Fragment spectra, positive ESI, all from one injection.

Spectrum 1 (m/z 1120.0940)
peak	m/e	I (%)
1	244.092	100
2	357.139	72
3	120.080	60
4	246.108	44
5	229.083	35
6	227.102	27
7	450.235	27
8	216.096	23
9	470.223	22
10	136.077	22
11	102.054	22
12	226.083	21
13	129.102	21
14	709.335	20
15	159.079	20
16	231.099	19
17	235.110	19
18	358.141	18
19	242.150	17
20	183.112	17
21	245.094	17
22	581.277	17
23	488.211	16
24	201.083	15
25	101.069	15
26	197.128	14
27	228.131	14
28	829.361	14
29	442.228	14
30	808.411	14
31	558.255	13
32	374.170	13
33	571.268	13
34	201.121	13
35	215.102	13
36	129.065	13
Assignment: Small ions: 102.054 C4H8NO2+, 101.069 C4H9N2O+. No formula scored well. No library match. Elutes at 418 s.

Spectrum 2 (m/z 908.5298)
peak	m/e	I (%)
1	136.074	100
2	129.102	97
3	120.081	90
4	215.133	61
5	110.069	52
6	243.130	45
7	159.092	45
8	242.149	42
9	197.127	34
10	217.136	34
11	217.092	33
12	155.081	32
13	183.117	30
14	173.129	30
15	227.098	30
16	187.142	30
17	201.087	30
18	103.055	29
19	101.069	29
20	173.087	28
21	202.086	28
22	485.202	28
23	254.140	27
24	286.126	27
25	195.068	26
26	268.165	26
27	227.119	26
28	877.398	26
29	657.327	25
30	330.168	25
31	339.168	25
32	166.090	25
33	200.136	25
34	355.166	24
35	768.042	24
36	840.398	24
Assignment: Small ions: 101.069 C4H9N2O+. No formula scored well. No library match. Elutes at 431 s.

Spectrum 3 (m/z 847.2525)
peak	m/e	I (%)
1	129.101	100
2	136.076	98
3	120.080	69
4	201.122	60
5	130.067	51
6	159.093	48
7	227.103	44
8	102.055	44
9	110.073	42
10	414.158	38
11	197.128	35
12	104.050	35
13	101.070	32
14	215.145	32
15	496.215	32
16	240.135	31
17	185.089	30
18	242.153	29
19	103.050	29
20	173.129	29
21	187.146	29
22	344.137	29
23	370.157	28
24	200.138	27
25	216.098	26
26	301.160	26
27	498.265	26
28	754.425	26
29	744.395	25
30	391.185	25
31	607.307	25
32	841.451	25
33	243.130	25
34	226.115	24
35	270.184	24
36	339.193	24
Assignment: Small ions: 104.050 C7H6N+, 102.055 C4H8NO2+, 101.070 C4H9N2O+. No formula scored well. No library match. Elutes at 431 s.

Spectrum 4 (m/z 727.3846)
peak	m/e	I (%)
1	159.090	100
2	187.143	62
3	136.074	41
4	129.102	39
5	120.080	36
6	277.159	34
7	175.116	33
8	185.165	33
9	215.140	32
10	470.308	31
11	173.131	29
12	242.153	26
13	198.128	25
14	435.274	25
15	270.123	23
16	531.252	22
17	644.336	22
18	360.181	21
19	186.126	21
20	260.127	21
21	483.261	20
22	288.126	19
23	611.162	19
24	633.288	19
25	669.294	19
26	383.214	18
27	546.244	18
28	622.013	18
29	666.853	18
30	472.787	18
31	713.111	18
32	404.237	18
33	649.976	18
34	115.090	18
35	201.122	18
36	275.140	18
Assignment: No formula scored well. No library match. Elutes at 446 s.

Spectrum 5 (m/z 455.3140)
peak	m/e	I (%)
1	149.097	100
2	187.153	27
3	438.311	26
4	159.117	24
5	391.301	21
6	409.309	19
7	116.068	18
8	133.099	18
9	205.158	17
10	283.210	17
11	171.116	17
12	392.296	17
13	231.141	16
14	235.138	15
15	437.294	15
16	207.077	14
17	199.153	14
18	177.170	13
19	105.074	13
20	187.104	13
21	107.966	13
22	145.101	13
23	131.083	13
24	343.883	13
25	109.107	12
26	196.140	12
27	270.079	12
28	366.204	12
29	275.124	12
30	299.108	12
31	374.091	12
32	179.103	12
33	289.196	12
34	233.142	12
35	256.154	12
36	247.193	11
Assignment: Tentative composition C29H43O4+. This scan alone may not settle the call. Much of the strong signal is not assigned to this ion. Elutes at 449 s.

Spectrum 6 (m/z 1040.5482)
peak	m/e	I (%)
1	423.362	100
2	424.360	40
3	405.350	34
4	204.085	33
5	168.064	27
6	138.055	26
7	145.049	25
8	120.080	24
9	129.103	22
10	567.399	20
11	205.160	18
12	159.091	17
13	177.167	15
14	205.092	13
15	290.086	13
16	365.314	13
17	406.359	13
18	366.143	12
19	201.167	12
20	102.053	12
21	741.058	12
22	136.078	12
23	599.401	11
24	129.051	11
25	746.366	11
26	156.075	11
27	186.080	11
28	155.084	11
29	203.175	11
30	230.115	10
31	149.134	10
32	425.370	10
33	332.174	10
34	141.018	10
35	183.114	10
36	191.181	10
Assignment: Small ions: 102.053 C4H8NO2+. No formula scored well. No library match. Elutes at 449 s.

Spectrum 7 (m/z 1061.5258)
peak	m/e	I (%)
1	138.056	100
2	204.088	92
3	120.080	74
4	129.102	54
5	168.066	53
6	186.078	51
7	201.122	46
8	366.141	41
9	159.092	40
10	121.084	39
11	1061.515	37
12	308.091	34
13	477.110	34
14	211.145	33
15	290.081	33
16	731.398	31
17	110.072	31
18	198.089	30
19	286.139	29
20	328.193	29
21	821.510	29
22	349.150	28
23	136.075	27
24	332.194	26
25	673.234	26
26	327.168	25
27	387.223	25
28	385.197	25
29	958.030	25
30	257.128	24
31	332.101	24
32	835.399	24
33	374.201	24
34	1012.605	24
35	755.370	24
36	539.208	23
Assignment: Small ions: 121.084 C5H13O3+. No formula scored well. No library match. Elutes at 449 s.

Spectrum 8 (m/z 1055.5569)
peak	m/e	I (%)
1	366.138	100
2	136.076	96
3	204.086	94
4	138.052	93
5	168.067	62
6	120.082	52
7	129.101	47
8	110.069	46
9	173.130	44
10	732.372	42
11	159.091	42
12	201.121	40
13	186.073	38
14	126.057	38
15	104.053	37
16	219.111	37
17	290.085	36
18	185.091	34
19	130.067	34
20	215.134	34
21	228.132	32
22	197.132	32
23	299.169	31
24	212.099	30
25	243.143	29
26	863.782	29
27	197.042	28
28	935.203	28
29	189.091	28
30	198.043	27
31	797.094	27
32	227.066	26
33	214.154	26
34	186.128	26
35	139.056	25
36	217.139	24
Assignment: No formula scored well. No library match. Elutes at 454 s.

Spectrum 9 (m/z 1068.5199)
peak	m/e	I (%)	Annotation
1	204.087	100
2	120.079	87
3	138.053	86
4	366.143	77
5	129.103	51
6	168.065	50	C8H10NO3+
7	126.054	45	C6H8NO2+
8	217.084	42
9	367.136	41
10	136.072	40
11	110.069	38
12	360.162	37
13	185.097	37
14	159.091	36	C10H11N2+
15	300.152	35
16	908.990	34
17	186.075	33
18	673.221	33
19	867.429	31
20	567.274	31
21	544.508	30
22	483.203	30
23	622.025	30
24	129.061	29
25	294.005	29
26	300.121	29
27	290.130	29
28	491.300	29
29	199.105	29
30	597.338	29
31	911.996	28
32	988.532	28
33	339.195	27
34	911.461	27
35	708.363	27
36	276.162	27
Assignment: [M+Na]+ of C50H71N13O12; a weak lead is Angiotensin ii, CCC(C)C(NC(=O)C(Cc1ccc(O)cc1)NC(=O)C(NC(=O)C(CCCNC(=N)N)NC(=O)C(N)CC(=O)O)C(C)C)C(=O)NC(Cc1cnc[nH]1)C(=O)N1CCCC1C(=O)NC(Cc1ccccc1)C(=O)O or something close to it. Confidence 0.58. Elutes at 456 s.
Candidates for C50H71N13O12 [M+Na]+, with the chance of each: Angiotensin ii, CCC(C)C(NC(=O)C(Cc1ccc(O)cc1)NC(=O)C(NC(=O)C(CCCNC(=N)N)NC(=O)C(N)CC(=O)O)C(C)C)C(=O)NC(Cc1cnc[nH]1)C(=O)N1CCCC1C(=O)NC(Cc1ccccc1)C(=O)O: 0.58; something else: 0.42

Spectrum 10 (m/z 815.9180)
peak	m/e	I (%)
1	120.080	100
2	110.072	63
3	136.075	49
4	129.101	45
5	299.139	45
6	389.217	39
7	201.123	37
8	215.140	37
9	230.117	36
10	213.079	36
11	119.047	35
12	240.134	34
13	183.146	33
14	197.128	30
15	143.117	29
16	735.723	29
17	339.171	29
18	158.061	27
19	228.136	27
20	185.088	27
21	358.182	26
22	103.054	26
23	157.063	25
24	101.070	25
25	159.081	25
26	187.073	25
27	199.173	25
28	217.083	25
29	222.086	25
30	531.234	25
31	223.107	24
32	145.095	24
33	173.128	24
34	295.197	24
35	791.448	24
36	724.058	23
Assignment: Small ions: 145.095 C6H13N2O2+, 101.070 C4H9N2O+. No formula scored well. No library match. Elutes at 464 s.

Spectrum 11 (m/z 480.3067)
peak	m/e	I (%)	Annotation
1	339.288	100	C21H39O3+
2	340.293	24
3	308.292	20	C20H38NO+
4	104.108	8	C5H14NO+
5	184.070	7
6	341.295	5
7	155.013	4
8	216.062	4	C5H15NO6P+
Assignment: Composition C23H47NO7P+; not identified further. Likely class: Glycerophospholipids. This scan alone may not settle the call. Confidence 0.98. Elutes at 532 s.

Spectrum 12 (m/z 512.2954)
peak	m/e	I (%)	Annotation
1	184.073	100	C5H15NO4P+
2	327.288	57	C20H39O3+
3	104.106	29	C5H14NO+
4	328.291	29
5	510.357	18
6	155.007	15
7	173.021	15
8	492.345	15
9	98.983	12	H4O4P+
10	253.253	11	C17H33O+
11	340.281	9	C20H38NO3+
12	185.073	8
13	124.997	8	C2H6O4P+
14	329.285	6
15	216.988	6	C7H6O6P+
16	166.063	6
17	313.266	6
18	451.216	6
19	258.112	6
20	431.190	6
21	407.243	5	C23H35O6+
22	328.395	5
23	109.100	5	C8H13+
24	376.034	5
25	232.230	5
26	274.068	5
27	430.979	5
28	440.179	5
29	181.163	5
30	304.075	5	C8H19NO9P+
31	326.864	5
32	123.117	4	C9H15+
33	289.979	4
34	463.198	4
35	209.185	4
36	495.278	4
Assignment: Tentatively the lipid LPS 17:0 (C23H46NO9P, [M+H]+). Confidence 0.68. Elutes at 544 s.

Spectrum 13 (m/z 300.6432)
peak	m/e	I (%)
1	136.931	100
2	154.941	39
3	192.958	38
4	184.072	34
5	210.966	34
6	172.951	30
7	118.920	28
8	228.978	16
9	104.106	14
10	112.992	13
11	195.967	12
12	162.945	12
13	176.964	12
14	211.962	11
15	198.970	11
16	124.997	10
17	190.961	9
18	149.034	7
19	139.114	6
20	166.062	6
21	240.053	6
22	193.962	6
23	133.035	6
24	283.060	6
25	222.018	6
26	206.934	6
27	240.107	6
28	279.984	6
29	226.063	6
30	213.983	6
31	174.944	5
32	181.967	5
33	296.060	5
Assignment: Reads as inorganic or metal-containing ion. Confidence 0.80. Elutes at 574 s.

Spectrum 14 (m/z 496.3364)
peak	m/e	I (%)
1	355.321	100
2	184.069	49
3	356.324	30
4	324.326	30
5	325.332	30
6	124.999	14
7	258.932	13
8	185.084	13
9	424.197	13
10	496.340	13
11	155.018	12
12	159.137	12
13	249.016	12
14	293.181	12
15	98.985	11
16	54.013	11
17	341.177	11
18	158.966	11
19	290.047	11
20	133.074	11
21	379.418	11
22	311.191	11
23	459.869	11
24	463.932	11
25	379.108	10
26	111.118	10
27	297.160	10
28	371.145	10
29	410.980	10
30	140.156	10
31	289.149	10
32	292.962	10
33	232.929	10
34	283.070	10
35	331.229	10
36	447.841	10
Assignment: Tentative composition C24H51NO7P+. Elutes at 588 s.

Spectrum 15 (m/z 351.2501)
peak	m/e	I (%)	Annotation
1	179.142	100	C12H19O+
2	349.273	25
3	180.148	18
4	131.082	12
5	282.939	9
6	271.206	9	C19H27O+
7	255.903	9
8	272.884	9
9	50.071	8
10	173.072	8
11	270.977	8
12	109.068	8
13	185.171	8
14	295.198	8
15	91.050	8
16	95.084	8	C7H11+
17	168.102	8
18	307.999	8
19	127.151	8
20	163.820	8
21	205.166	8
22	283.165	8
23	119.081	7
24	130.993	7
25	188.924	7
26	243.212	7	C18H27+
27	255.941	7
28	213.921	7
29	213.964	7
30	193.169	7
31	253.023	7
32	130.094	7
33	156.990	7
34	178.800	7
35	237.921	7
36	318.918	7
Assignment: Tentative composition C21H35O4+. This scan alone may not settle the call. Confidence 0.61. Elutes at 591 s.

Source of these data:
Species: Mus musculus
MS platform: maXis
Preparation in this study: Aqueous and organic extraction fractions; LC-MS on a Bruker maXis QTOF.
Extract: aqueous
Dataset: Mouse dataset
